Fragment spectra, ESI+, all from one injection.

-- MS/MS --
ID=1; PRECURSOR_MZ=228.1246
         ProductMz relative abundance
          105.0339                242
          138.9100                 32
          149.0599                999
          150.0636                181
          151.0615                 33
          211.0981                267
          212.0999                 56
[M+NH4]+ of C11H14O4, probably 2-(2-Hydroxyethoxy)ethyl benzoate, O=C(OCCOCCO)c1ccccc1. Class: Benzene and substituted derivatives. Confidence 0.80. RT 203 s.
Chance of each structure for C11H14O4 [M+NH4]+: 2-(2-Hydroxyethoxy)ethyl benzoate, O=C(OCCOCCO)c1ccccc1: 0.80 | none of these: 0.20
Assigned peaks: m/z 105.0339 C7H5O+ benzoyl | m/z 149.0599 C9H9O2+ (piece *CCOC(=O)c1ccccc1) | m/z 211.0981 C11H15O4+

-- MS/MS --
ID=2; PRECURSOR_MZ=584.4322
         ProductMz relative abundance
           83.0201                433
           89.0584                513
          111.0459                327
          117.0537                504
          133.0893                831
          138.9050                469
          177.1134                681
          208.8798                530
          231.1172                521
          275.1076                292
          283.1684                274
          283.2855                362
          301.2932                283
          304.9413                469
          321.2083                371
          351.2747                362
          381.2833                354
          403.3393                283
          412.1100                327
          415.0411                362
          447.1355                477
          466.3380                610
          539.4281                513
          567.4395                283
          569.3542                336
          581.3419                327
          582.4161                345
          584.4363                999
Fragments with one fitting formula: 117.0537 C5H9O3+, 89.0584 C4H9O2+. Often a marker: 89.0584 (polyethylene glycol unit); isomers are possible. RT 440 s.

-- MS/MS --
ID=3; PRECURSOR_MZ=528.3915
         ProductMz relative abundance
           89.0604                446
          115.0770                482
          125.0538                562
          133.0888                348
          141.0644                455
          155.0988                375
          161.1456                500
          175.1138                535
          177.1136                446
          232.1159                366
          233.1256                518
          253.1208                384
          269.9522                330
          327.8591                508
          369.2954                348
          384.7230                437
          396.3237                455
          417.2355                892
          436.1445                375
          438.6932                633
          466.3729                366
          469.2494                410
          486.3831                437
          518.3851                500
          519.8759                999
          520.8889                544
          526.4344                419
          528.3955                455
Precursor loses C2H2O to 486.3831. Fragments with one fitting formula: 89.0604 C4H9O2+. Often a marker: 89.0604 (polyethylene glycol unit); isomers are possible. RT 461 s.

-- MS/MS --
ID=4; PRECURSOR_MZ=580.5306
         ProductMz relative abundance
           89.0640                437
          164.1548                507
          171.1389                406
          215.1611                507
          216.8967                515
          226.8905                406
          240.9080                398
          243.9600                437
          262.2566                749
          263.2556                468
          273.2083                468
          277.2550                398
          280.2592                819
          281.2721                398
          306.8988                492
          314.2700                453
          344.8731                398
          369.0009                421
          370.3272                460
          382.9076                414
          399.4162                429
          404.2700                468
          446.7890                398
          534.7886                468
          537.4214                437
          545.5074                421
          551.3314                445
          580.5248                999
Best ion formula, uncertain: C36H70NO4+. Some main peaks are unassigned, so the spectrum may be mixed. RT 573 s.

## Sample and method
Organism or sample type: Homo sapiens
Mass spectrometer: maXis
Time: week 1.5
Material: skin swab, Foot
Method: C18 positive ESI, maXis Q-TOF
Clinical group: healthy
Treatment: no beauty products
Data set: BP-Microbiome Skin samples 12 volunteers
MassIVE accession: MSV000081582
